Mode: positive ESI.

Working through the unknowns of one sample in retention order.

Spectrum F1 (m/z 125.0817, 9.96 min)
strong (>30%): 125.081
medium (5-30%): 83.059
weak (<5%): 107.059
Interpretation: Ion C5H9N4+, likely [M+H]+ of C5H8N4; structure open. A better scan would help confirm this. Confidence 0.84.
Peak formulas, by exact mass: m/z 83.059 C4H7N2+ (CH2N2 lost); m/z 125.081 C5H9N4+ (precursor)

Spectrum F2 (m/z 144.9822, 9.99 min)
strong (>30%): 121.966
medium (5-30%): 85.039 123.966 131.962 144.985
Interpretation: Likely inorganic or metal-containing ion. Confidence 0.80.

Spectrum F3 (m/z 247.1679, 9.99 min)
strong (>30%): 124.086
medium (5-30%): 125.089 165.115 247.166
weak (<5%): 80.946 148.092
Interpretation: Tentative composition C12H19N6+. A better scan would help confirm this. Confidence 0.86.
Peak formulas, by exact mass: m/z 124.086 C6H10N3+; m/z 247.166 C12H19N6+ (precursor)
